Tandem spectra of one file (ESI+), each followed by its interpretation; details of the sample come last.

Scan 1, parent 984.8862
Dominant (>30%): 984.8884. Intermediate (10-30%): 685.6095	603.5367. Minor (<10%): 711.6260	687.6229	575.5016	713.6406	663.6445	663.6193	967.8519	687.6600	577.5226	601.5182	967.8799	575.5361	684.5972	631.5549.
Interpretation: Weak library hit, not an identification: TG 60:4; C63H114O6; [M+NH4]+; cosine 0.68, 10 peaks. Elutes at 685 s.

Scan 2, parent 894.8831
Dominant (>30%): 621.6157	894.8702. Intermediate (10-30%): 593.5825	877.8542. Minor (<10%): 551.5027	579.5331	565.5496	607.5649.
Interpretation: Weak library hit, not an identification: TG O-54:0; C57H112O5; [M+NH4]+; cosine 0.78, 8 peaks. Elutes at 707 s.

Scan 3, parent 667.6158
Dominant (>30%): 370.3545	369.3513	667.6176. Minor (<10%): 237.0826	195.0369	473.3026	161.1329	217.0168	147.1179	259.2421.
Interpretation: Ranked ion formulas (unconfirmed): C44H79N2O2+ (score 0.09, explains 72%). Elutes at 811 s.

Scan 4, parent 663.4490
Dominant (>30%): 663.4514 [precursor]. Intermediate (10-30%): 607.3915 [C38H56O4P+ loss of C4H8]	495.2682 [C30H40O4P+]	551.3270 [C34H48O4P+]. Minor (<10%): 439.2030 [C26H32O4P+]	217.0166	587.0524	469.0708	455.0061	469.3233	383.1387	195.0385	603.1637	603.2417	232.9905	259.0638	411.0451	427.0177.
Interpretation: Likely Tris(2,4-di-tert-butylphenyl)phosphate, CC(C)(C)c1ccc(OP(=O)(Oc2ccc(C(C)(C)C)cc2C(C)(C)C)Oc2ccc(C(C)(C)C)cc2C(C)(C)C)c(C(C)(C)C)c1 (C42H63O4P, [M+H]+). Elutes at 877 s.
Structure candidates for C42H63O4P [M+H]+, most likely first: Tris(2,4-di-tert-butylphenyl)phosphate, CC(C)(C)c1ccc(OP(=O)(Oc2ccc(C(C)(C)C)cc2C(C)(C)C)Oc2ccc(C(C)(C)C)cc2C(C)(C)C)c(C(C)(C)C)c1, p=77%; tris(3,5-ditert-butylphenyl) phosphate, CC(C)(C)c1cc(OP(=O)(Oc2cc(C(C)(C)C)cc(C(C)(C)C)c2)Oc2cc(C(C)(C)C)cc(C(C)(C)C)c2)cc(C(C)(C)C)c1, p=4%; something else, p=19%

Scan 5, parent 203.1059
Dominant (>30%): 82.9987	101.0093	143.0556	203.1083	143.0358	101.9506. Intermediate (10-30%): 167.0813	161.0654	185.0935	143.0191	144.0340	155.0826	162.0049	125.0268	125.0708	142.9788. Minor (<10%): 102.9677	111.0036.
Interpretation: Ion formula probably C13H15O2+. The call may need more than this one scan. Some main peaks are unassigned, so the spectrum may be mixed. Elutes at 999 s.

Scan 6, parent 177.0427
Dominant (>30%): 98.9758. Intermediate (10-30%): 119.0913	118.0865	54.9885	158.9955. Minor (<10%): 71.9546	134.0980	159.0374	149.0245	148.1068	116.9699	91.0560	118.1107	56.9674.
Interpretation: Likely metal adduct ion. Elutes at 1080 s.

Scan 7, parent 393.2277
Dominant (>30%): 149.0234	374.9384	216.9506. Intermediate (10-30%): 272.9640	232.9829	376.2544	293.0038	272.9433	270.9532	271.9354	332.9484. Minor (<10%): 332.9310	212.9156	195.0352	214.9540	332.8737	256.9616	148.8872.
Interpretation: Ion formula probably C22H33O6+. Elutes at 1130 s.

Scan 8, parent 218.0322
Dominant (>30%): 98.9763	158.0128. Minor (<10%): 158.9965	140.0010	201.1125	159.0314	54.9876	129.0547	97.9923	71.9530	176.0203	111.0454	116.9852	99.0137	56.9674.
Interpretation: Reads as calcium adduct ion (CaC6H12NO5+). Elutes at 1187 s.

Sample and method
Sample origin: Homo sapiens
Study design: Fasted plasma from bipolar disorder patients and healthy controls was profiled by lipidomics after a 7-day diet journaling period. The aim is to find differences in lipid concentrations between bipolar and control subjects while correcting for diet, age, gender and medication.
Sample metadata: clinical group: healthy control; method: positive mode QTOF; material: fasted plasma
Dataset: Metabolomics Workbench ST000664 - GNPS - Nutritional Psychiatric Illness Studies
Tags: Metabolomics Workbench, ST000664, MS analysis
